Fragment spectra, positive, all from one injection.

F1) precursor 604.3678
strong (>30%): 89.0585 [C4H9O2+] 133.0840 177.1107 [C8H17O4+] 193.0486 [C10H9O4+] 221.1368 [C10H21O5+] 486.2655 [C24H40NO9+ loss of C6H14O2] 504.2739 [C28H40O8+•]
medium (5-30%): 87.0429 [C4H7O2+] 113.0577 134.0868 148.0030 155.0957 199.1261 204.0875 [C8H14NO5+] 243.1469 265.1627 [C12H25O6+] 455.8554 487.2669 [C28H39O7+ loss of C2H15NO4] 505.2801 593.8391 601.8596 602.3561
Ion formula probably C30H54NO11+. A better scan would help confirm this. It comes off at 224 s.

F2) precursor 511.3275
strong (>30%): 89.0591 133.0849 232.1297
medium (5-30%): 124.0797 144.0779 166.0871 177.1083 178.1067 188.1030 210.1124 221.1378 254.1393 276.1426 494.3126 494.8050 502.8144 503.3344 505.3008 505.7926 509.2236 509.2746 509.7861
Ion formula probably C28H47O8+. Some main peaks are unassigned, so the spectrum may be mixed. It comes off at 214 s.

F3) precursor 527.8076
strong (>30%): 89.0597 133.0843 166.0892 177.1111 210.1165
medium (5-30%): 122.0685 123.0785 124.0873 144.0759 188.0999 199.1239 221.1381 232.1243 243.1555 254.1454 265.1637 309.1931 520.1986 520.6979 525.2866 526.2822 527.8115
Low-mass fragments fit 144.0759 C5H10N3O2+, 89.0597 C4H9O2+. Commonly read as 89.0597 (polyethylene glycol unit), though other structures fit. It comes off at 216 s.

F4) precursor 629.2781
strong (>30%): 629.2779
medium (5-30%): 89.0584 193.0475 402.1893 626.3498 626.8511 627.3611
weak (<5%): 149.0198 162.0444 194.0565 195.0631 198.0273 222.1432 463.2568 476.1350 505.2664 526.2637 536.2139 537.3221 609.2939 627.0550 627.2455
The ion is C28H46NaO14+. This ion alone may not settle the call. It comes off at 223 s.

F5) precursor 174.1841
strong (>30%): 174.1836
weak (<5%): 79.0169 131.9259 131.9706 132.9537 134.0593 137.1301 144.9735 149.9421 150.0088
Ion formula probably C10H24NO+. A better scan would help confirm this. It comes off at 208 s.

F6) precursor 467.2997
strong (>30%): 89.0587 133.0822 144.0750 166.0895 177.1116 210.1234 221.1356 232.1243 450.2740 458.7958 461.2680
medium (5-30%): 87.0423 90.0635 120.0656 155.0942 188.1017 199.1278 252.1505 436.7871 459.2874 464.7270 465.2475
Ion formula probably C26H43O7+. A better scan would help confirm this. Some main peaks are unassigned, so the spectrum may be mixed. It comes off at 210 s.

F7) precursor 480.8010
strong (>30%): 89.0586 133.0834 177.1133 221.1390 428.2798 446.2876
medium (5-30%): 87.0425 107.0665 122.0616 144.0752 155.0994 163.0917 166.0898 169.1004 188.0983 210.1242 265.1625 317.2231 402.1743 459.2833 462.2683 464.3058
Low-mass fragments fit 169.1004 C13H13+, 89.0586 C4H9O2+. Commonly read as 89.0586 (polyethylene glycol unit), though other structures fit. It comes off at 213 s.

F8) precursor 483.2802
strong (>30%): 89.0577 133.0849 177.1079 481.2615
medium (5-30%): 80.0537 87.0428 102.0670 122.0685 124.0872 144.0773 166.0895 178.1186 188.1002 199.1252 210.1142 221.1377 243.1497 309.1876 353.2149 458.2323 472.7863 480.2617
Ion formula probably C22H43O11+. This ion alone may not settle the call. It comes off at 211 s.

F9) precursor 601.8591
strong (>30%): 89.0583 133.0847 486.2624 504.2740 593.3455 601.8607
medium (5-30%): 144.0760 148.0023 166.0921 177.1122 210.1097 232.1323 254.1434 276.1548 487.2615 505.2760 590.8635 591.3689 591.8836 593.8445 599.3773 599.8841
Low-mass fragments fit 144.0760 C5H10N3O2+. It comes off at 222 s.

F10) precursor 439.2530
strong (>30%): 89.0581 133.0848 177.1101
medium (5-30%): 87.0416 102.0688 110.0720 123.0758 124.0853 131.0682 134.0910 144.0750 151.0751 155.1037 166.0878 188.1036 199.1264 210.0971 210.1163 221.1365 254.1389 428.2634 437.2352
Ion formula probably C20H39O10+. A better scan would help confirm this. Some main peaks are unassigned, so the spectrum may be mixed. It comes off at 207 s.

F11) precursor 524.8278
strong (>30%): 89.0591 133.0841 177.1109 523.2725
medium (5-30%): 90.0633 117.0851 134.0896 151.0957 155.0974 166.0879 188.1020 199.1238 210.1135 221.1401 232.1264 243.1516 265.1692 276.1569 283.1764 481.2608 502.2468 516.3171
Low-mass fragments fit 89.0591 C4H9O2+. Commonly read as 89.0591 (polyethylene glycol unit), though other structures fit. It comes off at 215 s.

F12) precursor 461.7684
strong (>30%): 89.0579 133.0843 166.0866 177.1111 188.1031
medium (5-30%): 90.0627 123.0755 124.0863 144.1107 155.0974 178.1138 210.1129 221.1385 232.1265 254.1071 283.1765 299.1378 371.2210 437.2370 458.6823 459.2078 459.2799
Low-mass fragments fit 124.0863 C6H10N3+. It comes off at 210 s.

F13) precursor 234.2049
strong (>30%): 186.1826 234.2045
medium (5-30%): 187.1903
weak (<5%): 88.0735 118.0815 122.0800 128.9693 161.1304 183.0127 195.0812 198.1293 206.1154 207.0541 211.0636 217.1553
Ion formula probably C12H28NO3+. A better scan would help confirm this. It comes off at 221 s.

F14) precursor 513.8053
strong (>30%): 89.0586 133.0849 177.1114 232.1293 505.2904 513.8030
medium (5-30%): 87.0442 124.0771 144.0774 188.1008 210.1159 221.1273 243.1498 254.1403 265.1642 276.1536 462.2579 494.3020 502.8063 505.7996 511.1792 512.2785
Low-mass fragments fit 89.0586 C4H9O2+, 87.0442 C4H7O2+. Commonly read as 89.0586 (polyethylene glycol unit), though other structures fit. It comes off at 214 s.

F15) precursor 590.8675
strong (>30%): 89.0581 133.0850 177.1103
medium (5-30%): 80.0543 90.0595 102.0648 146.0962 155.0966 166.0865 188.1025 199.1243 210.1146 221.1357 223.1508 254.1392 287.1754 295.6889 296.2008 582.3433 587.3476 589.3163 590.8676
Low-mass fragments fit 146.0962 C10H12N+. It comes off at 222 s.

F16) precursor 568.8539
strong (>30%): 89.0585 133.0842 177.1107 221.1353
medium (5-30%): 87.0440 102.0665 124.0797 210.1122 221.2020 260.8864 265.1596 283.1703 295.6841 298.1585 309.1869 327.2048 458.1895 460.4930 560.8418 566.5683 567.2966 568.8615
Low-mass fragments fit 89.0585 C4H9O2+, 87.0440 C4H7O2+. Commonly read as 89.0585 (polyethylene glycol unit), though other structures fit. It comes off at 222 s.

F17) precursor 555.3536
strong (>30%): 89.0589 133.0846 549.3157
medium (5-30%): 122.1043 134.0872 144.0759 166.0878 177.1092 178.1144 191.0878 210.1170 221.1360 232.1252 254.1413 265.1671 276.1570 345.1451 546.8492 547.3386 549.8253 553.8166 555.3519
Ion formula probably C30H51O9+. A better scan would help confirm this. Some main peaks are unassigned, so the spectrum may be mixed. It comes off at 219 s.

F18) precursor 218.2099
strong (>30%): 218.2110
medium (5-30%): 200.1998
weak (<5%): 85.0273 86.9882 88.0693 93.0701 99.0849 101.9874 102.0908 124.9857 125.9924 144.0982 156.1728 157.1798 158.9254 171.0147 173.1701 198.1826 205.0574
Ion formula probably C12H28NO2+. A better scan would help confirm this. It comes off at 213 s.

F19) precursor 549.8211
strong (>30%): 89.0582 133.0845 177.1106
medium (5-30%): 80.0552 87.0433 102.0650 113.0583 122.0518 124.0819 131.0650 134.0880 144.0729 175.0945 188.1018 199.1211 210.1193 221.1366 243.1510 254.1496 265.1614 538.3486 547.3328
Low-mass fragments fit 102.0650 C3H8N3O+, 87.0433 C4H7O2+. It comes off at 219 s.

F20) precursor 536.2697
strong (>30%): 89.0589 [C4H9O2+] 133.0842 177.1106 193.0479 [C10H9O4+] 519.2441 [C24H39O12+ loss of NH3] 527.3072 536.2709 [precursor]
medium (5-30%): 134.0910 149.0226 [C8H5O3+] 188.1032 194.0522 210.1144 221.1385 [C10H21O5+] 254.1471 265.1628 [C12H25O6+] 325.1323 516.3164 520.2546 524.8314 525.3245 527.8103 528.3067
Ion formula probably C24H42NO12+. A better scan would help confirm this. It comes off at 217 s.

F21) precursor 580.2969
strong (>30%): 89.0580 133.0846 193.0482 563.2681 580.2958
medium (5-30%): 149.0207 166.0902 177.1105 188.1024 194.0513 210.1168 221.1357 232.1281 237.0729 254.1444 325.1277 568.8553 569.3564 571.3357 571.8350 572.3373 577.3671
Ion formula probably C26H46NO13+. A better scan would help confirm this. It comes off at 219 s.

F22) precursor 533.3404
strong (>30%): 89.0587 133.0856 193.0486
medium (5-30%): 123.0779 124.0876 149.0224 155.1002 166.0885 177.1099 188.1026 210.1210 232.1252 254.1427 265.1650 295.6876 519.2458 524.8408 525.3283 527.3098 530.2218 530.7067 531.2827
Low-mass fragments fit 89.0587 C4H9O2+. Commonly read as 89.0587 (polyethylene glycol unit), though other structures fit. It comes off at 217 s.

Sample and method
Species: Homo sapiens
Instrument: maXis
Study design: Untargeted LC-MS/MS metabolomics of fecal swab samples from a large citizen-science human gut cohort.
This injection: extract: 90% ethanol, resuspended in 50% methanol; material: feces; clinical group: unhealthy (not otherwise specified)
Data set: AmericanGut3K dataset
Tags: Fecal
